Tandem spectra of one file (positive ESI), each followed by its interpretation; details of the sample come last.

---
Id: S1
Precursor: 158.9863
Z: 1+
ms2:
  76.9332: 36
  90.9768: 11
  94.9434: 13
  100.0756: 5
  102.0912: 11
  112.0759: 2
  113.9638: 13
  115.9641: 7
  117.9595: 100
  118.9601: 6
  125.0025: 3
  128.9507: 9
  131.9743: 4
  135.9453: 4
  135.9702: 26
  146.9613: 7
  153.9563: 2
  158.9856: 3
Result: Reads as inorganic or metal-containing ion. It comes off at 128 s.

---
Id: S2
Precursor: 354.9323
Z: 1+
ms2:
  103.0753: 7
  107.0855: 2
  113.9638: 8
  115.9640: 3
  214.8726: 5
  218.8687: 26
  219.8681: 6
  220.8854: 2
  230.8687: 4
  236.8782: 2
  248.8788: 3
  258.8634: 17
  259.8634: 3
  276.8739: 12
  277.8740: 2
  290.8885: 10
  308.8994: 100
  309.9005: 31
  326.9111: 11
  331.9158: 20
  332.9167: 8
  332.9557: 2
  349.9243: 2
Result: Reads as inorganic or metal-containing ion. It comes off at 133 s.

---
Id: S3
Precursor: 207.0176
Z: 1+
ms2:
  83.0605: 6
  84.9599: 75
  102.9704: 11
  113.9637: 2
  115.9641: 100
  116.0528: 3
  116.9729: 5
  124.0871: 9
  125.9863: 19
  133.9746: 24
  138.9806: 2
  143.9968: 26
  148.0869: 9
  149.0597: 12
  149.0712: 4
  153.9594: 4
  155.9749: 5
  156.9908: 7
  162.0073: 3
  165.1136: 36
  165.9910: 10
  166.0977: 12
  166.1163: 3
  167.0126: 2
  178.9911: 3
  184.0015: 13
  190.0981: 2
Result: Reads as inorganic or metal-containing ion. This scan alone may not settle the call. It comes off at 132 s.

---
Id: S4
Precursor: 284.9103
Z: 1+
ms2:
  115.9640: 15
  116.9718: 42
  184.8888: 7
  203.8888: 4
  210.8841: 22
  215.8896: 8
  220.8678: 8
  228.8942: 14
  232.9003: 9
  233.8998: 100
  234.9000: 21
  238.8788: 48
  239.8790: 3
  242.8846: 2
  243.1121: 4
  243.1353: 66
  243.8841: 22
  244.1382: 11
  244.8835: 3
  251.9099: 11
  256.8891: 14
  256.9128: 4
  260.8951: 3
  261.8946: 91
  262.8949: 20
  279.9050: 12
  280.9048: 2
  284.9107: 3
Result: Reads as inorganic or metal-containing ion. It comes off at 131 s.

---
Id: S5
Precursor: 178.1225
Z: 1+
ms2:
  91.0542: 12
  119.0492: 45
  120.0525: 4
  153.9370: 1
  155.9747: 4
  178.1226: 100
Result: The ion is C11H16NO+. This scan alone may not settle the call. It comes off at 135 s.
Assigned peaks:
  m/z 178.1226 C11H16NO+ (precursor)
  m/z 119.0492 C8H7O+ (loss of C3H9N)
  m/z 91.0542 C7H7+ (loss of C4H9NO)

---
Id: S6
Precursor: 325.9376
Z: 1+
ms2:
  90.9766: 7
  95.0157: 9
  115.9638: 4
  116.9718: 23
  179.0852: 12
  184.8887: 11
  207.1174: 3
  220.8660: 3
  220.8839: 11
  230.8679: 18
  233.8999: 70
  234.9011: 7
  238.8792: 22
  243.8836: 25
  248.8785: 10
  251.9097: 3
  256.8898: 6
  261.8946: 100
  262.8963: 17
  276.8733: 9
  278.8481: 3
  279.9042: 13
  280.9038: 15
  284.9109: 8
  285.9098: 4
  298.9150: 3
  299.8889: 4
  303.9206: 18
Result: Reads as inorganic or metal-containing ion. It comes off at 132 s.

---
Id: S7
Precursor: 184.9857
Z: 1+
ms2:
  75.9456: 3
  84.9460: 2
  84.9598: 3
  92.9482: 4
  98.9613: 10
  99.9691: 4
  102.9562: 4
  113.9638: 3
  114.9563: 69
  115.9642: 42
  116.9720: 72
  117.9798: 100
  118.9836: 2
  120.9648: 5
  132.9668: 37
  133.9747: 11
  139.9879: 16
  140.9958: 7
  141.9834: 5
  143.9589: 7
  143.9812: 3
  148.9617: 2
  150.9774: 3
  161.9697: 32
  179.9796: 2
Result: Reads as inorganic or metal-containing ion. It comes off at 132 s.

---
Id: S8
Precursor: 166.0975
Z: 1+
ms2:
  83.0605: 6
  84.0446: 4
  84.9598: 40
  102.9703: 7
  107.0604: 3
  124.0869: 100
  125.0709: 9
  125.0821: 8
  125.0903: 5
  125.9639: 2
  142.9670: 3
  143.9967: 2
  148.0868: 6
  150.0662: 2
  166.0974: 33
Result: Likely formula C8H11N3O ([M+H]+, ion C8H12N3O+). It comes off at 134 s.
Assigned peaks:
  m/z 166.0974 C8H12N3O+ (precursor)
  m/z 148.0868 C8H10N3+ (loss of H2O)
  m/z 125.0709 C6H9N2O+ (loss of C2H3N)
  m/z 124.0869 C6H10N3+ (loss of C2H2O)
  m/z 83.0605 C4H7N2+ (loss of C4H5NO)
Structure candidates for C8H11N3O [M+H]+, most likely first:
  8% N-(2,4-diaminophenyl)acetamide, CC(=O)Nc1ccc(N)cc1N
  5% CC(=O)Nc1cnc(C)nc1C (in silico)
  3% N-(2,5-dimethylpyrimidin-4-yl)acetamide, CC(=O)Nc1nc(C)ncc1C (in silico)
  84% something else

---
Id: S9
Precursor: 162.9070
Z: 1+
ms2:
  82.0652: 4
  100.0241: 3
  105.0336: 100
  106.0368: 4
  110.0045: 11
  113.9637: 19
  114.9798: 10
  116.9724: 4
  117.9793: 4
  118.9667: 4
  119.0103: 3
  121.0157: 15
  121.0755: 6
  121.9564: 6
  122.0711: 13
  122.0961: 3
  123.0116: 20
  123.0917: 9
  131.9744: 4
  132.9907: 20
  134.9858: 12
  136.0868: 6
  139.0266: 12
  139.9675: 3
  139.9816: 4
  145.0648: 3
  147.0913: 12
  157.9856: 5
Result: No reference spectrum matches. No formula scored well. It comes off at 133 s.

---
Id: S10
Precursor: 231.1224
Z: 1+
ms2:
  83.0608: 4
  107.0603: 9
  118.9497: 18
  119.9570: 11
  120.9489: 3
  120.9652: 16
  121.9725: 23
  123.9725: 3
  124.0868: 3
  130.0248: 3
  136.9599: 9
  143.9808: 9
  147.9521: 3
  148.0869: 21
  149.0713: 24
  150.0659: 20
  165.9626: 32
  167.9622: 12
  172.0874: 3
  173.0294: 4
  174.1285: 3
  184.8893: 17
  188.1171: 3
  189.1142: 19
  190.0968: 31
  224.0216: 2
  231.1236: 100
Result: Ion formula probably C12H15N4O+. It comes off at 136 s.

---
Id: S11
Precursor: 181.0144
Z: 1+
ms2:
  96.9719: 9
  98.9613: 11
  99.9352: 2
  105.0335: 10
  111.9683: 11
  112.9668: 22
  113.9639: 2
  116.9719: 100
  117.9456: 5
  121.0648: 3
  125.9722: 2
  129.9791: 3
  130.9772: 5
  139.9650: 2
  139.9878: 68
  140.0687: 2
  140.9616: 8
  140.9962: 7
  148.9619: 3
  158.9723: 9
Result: Reads as inorganic or metal-containing ion. It comes off at 131 s.

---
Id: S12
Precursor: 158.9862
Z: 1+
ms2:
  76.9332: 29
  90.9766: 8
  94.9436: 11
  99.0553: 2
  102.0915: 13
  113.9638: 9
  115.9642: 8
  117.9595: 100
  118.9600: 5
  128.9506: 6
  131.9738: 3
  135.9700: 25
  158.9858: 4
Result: Reads as inorganic or metal-containing ion. It comes off at 133 s.

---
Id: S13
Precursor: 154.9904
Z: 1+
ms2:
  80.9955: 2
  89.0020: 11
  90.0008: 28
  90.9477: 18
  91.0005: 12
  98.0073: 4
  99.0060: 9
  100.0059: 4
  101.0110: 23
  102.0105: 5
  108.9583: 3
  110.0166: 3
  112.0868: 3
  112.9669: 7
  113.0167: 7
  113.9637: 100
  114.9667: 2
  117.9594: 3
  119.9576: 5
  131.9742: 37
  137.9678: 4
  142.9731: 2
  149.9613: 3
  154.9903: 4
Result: Probably not a sample metabolite as such: iron adduct ion, FeC4H7N2O+. It comes off at 128 s.

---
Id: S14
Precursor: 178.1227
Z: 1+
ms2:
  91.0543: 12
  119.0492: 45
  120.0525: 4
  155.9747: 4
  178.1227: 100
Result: The ion is C11H16NO+. This scan alone may not settle the call. It comes off at 130 s.
Assigned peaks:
  m/z 178.1227 C11H16NO+ (precursor)
  m/z 119.0492 C8H7O+ (loss of C3H9N)
  m/z 91.0543 C7H7+ (loss of C4H9NO)

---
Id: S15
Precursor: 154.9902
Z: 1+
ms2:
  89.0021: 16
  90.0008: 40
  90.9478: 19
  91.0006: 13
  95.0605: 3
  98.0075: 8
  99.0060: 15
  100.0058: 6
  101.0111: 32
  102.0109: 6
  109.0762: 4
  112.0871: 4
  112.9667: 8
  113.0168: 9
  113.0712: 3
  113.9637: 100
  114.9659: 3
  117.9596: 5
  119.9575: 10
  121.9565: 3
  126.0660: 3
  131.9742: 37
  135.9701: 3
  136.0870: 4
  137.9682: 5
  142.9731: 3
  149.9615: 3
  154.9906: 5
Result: Probably not a sample metabolite as such: iron adduct ion, FeC4H7N2O+. It comes off at 134 s.

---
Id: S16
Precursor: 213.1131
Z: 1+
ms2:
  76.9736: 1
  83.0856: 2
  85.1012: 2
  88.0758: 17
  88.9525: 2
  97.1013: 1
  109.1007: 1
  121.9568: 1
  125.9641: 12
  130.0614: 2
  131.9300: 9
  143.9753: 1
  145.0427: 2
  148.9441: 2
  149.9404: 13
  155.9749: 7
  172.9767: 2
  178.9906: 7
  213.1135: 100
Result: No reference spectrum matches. No formula scored well. It comes off at 131 s.

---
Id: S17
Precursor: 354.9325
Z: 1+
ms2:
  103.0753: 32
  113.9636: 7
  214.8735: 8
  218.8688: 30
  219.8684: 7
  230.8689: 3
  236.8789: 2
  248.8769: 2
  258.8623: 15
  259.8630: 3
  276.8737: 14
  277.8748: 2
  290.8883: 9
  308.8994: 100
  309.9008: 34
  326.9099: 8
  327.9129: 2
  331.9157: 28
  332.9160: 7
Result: Reads as inorganic or metal-containing ion. It comes off at 127 s.

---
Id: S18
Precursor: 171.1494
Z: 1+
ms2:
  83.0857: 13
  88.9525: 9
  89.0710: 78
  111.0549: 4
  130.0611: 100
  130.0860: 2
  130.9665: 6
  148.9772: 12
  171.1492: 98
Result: Likely formula C9H18N2O ([M+H]+, ion C9H19N2O+). It comes off at 129 s.

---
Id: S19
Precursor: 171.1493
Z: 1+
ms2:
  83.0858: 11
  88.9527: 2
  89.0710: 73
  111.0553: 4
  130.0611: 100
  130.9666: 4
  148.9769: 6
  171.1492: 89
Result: Likely formula C9H18N2O ([M+H]+, ion C9H19N2O+). It comes off at 135 s.

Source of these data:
Instrument: Q Exactive
Sample: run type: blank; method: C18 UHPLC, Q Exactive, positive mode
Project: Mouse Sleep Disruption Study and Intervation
